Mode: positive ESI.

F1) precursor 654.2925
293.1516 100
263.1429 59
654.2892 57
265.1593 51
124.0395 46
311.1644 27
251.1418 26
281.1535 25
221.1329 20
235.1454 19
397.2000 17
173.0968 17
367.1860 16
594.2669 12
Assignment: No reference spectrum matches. No formula scored well. By mass alone: 124.0395 C6H6NO2+. Retention time: 263 s.

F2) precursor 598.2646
124.0385 100 C6H6NO2+
295.1683 63 C20H23O2+
265.1572 39 C19H21O+
277.1577 38 C20H21O+
249.1628 24 C19H21+
203.1048 22 C13H15O2+
159.0805 22 C11H11O+
175.1122 21
307.1675 20 C21H23O2+
235.1470 20 C18H19+
267.1698 18
478.2223 16 C28H32NO6+ (C4H8O4 lost)
355.1896 15 C22H27O4+
145.0996 15 C11H13+
Assignment: Ion C32H40NO10+, likely [M+H]+ of C32H39NO10; structure open. Retention time: 249 s.

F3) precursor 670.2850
124.0389 100 C6H6NO2+
325.1431 80 C20H21O4+
295.1315 34 C19H19O3+
670.2827 31 C35H44NO12+ precursor
297.1475 22 C19H21O3+
610.2629 18 C33H40NO10+ (C2H4O2 lost)
267.1367 15 C18H19O2+
448.1732 15 C26H26NO6+
326.1445 13
413.1947 13 C24H29O6+
249.1247 12 C18H17O+
237.1259 12 C17H17O+
277.1219 12 C19H17O2+
399.1791 12 C23H27O6+
Assignment: Ion C35H44NO12+, likely [M+H]+ of C35H43NO12; structure open. Likely class: Carboxylic acids and derivatives. Retention time: 246 s.

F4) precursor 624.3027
293.1529 100 C20H21O2+
263.1372 69
207.1015 50 C12H15O3+
253.1244 49
265.1541 43
277.1422 39 C16H21O4+
254.1233 31 C9H20NO7+
223.1124 30
295.1320 29 C19H19O3+
175.0789 28
237.1604 27
297.1501 26 C22H19N+•
173.0975 25
189.0865 24
Assignment: Best ion formula, uncertain: C31H46NO12+. This scan alone may not settle the call. Retention time: 256 s.

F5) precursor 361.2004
361.2010 100 C21H29O5+ precursor
329.1738 32 C20H25O4+ (CH4O lost)
123.1167 8 C9H15+
301.1786 7 C19H25O3+ (C2H4O2 lost)
330.1779 4
223.0581 4 C11H11O5+ (C10H18 lost)
Assignment: Ion C21H29O5+, likely [M+H]+ of C21H28O5; structure open. Retention time: 274 s.

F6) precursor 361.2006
361.2005 100 C21H29O5+ precursor
329.1741 32 C20H25O4+ (CH4O lost)
123.1171 12 C9H15+
301.1804 10
330.1727 5
223.0644 4
163.0771 4
330.1984 3
83.0867 2
283.1748 1
Assignment: Best ion formula, uncertain: C21H29O5+. This scan alone may not settle the call. Retention time: 257 s.

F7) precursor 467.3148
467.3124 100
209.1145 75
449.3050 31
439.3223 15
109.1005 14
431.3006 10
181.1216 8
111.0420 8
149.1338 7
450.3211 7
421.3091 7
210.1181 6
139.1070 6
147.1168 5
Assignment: Best ion formula, uncertain: C30H43O4+. Retention time: 279 s.

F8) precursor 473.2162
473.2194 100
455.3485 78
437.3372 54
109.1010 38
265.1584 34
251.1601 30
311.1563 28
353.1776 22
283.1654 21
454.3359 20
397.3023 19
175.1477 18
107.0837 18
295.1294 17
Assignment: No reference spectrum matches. No formula scored well. By mass alone: 109.1010 C8H13+. Retention time: 271 s.

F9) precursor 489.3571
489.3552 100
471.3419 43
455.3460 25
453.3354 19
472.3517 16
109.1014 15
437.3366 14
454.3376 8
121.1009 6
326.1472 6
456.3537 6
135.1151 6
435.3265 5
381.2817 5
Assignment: Ion formula C30H49O5+; adduct and structure open. Retention time: 273 s.

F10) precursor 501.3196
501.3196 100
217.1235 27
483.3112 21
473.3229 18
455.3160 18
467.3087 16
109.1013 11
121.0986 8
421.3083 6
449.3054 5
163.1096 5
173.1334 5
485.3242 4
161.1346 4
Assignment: Best ion formula, uncertain: C30H45O6+. Retention time: 274 s.

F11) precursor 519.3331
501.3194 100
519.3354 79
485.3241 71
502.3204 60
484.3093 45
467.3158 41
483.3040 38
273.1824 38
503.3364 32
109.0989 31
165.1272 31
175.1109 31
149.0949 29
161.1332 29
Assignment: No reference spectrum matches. No formula scored well. Mass differences fit H2O to 501.3194. By mass alone: 165.1272 C11H17O+. Retention time: 244 s.

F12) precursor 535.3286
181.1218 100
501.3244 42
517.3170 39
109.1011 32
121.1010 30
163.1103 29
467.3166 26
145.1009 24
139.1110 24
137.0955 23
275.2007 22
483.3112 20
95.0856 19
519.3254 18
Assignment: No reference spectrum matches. No formula scored well. Mass differences fit H2O to 517.3170. By mass alone: 145.1009 C11H13+, 109.1011 C8H13+, 95.0856 C7H11+. Retention time: 255 s.

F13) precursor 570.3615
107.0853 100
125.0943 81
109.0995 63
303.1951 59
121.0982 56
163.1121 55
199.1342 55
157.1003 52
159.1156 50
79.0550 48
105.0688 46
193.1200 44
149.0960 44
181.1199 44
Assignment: Best ion formula, uncertain: C30H52NO9+. This scan alone may not settle the call. Retention time: 250 s.

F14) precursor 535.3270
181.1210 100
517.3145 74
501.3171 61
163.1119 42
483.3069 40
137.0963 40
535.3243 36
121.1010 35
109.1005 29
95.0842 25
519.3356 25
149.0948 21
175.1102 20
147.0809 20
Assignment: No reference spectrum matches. No formula scored well. Mass differences fit H2O to 517.3145. By mass alone: 163.1119 C11H15O+, 137.0963 C9H13O+, 109.1005 C8H13+, 95.0842 C7H11+. Retention time: 251 s.

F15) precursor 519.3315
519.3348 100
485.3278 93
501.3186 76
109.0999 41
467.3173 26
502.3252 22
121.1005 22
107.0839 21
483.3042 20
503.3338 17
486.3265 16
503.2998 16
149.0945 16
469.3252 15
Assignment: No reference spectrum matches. Formula candidates: C31H43N4O3+, score 0.17. Mass differences fit H2O to 501.3186. By mass alone: 109.0999 C8H13+. Retention time: 257 s.

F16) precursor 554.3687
309.2039 100 C18H29O4+
229.1926 23 C17H25+
247.2085 20
105.0689 17 C8H9+
161.1340 17
109.1011 17 C8H13+
121.1005 15
173.1329 15
107.0835 14
119.0848 13 C9H11+
159.1161 12 C12H15+
145.1007 12 C11H13+
133.1011 11
165.1268 11 C11H17O+
Assignment: Best ion formula, uncertain: C30H52NO8+. Retention time: 281 s.

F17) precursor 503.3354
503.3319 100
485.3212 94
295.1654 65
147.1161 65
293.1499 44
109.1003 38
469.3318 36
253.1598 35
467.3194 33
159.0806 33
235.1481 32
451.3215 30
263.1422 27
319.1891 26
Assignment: Ion formula C30H47O6+; adduct and structure open. This scan alone may not settle the call. Retention time: 254 s.

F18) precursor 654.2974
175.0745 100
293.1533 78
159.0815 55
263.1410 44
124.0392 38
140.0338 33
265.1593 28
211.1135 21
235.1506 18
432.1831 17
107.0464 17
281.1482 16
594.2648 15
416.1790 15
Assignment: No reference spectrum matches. No formula scored well. By mass alone: 140.0338 C6H6NO3+, 124.0392 C6H6NO2+. Retention time: 252 s.

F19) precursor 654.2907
140.0325 100
124.0383 83 C6H6NO2+
594.2704 63 C33H40NO9+ (C2H4O2 lost)
263.1416 58 C19H19O+
432.1773 53 C26H26NO5+
293.1545 48
309.1478 35 C20H21O3+
279.1340 33
265.1559 29 C19H21O+
520.2275 20
235.1429 19
221.1375 19 C10H21O5+
251.1415 19 C18H19O+
233.1274 18
Assignment: Best ion formula, uncertain: C35H44NO11+. Retention time: 248 s.

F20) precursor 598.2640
124.0380 100 C6H6NO2+
295.1660 61
265.1585 41 C19H21O+
249.1647 30
277.1577 26 C20H21O+
203.1049 23 C13H15O2+
145.1012 22 C11H13+
173.0961 19 C12H13O+
159.0789 18 C11H11O+
235.1441 17
313.1752 16
175.1083 14
267.1791 14 C12H27O6+
355.1856 12
Assignment: Ion C32H40NO10+, likely [M+H]+ of C32H39NO10; structure open. Retention time: 245 s.

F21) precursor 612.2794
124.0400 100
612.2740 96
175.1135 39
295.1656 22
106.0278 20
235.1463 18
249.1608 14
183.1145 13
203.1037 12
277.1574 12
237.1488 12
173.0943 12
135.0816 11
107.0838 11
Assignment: Best ion formula, uncertain: C33H42NO10+. This scan alone may not settle the call. Retention time: 282 s.

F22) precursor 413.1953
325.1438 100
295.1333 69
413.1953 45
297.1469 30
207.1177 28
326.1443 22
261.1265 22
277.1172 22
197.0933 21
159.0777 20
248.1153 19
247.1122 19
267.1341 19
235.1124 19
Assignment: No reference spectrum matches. No formula scored well. Retention time: 268 s.

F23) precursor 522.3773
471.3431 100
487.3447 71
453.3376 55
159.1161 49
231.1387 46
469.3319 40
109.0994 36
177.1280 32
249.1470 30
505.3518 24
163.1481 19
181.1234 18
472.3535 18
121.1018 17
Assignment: Ion formula C30H52NO6+; adduct and structure open. This scan alone may not settle the call. Retention time: 246 s.

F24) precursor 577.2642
253.1208 100 C17H17O2+
223.1114 70 C16H15O+
309.1457 58 C20H21O3+
279.1379 37 C19H19O2+
225.1270 30 C16H17O+
281.1544 29
267.1363 25 C18H19O2+
211.1105 22 C15H15O+
383.1840 22 C23H27O5+ (C7H14O6 lost)
251.1412 20 C18H19O+
195.1162 18 C15H15+
327.1605 18
271.1309 17 C17H19O3+
207.1157 15 C16H15+
Assignment: Best ion formula, uncertain: C30H41O11+. Retention time: 275 s.

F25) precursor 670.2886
124.0386 100
189.0910 30 C12H13O2+
279.1362 25 C19H19O2+
307.1317 23 C20H19O3+
294.1098 19 C18H16NO3+
325.1405 17 C20H21O4+
106.0273 17
295.1317 16 C19H19O3+
265.1217 16 C18H17O2+
237.1273 15 C17H17O+
175.0751 12 C11H11O2+
297.1475 12 C19H21O3+
247.1136 12
251.1459 11
Assignment: Best ion formula, uncertain: C35H44NO12+. This scan alone may not settle the call. Retention time: 266 s.

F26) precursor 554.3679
309.2052 100 C18H29O4+
554.3678 39 C30H52NO8+ precursor
161.1328 31
335.2231 30
121.1006 29
485.3246 29
247.2051 28 C17H27O+
109.1006 23 C8H13+
229.1938 19 C17H25+
165.1258 19 C11H17O+
173.1318 18 C13H17+
503.3353 18
139.1131 16
203.1794 16 C15H23+
Assignment: Best ion formula, uncertain: C30H52NO8+. Retention time: 265 s.

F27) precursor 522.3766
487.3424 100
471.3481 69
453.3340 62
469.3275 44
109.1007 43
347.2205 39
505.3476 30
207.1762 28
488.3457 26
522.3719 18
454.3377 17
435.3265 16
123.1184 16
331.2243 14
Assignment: Ion C30H52NO6+, likely [M+NH4]+ of C30H48O6; structure open. Retention time: 270 s.

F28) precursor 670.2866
124.0387 100 C6H6NO2+
325.1429 95 C20H21O4+
670.2812 40 C35H44NO12+ precursor
295.1310 37 C19H19O3+
297.1478 33 C19H21O3+
610.2610 25 C33H40NO10+ (C2H4O2 lost)
448.1745 19 C26H26NO6+
277.1205 17 C19H17O2+
399.1792 17 C23H27O6+
233.1315 16 C18H17+
237.1261 15 C17H17O+
413.1953 14 C24H29O6+
265.1194 13
249.1254 13 C18H17O+
Assignment: Ion C35H44NO12+, likely [M+H]+ of C35H43NO12; structure open. Likely class: Carboxylic acids and derivatives. Retention time: 252 s.

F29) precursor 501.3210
501.3181 100 C30H45O6+ precursor
483.3097 34 C30H43O5+ (H2O lost)
109.1001 15 C8H13+
467.3099 13
221.1142 8
203.1050 8 C13H15O2+
161.1299 7
135.1147 7
265.1406 6 C15H21O4+
121.1006 6
217.1187 6
215.1400 5
441.2976 5 C28H41O4+ (C2H4O2 lost)
175.1112 5 C12H15O+
Assignment: Best ion formula, uncertain: C30H45O6+. Retention time: 259 s.

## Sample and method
Organism or sample type: Euphorbia myrsinites
MS platform: Maxis II q-TOF
Preparation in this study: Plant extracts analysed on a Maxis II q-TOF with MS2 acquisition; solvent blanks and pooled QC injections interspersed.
Data set: Various plant parts
Keywords: Euphorbia, LC-MS
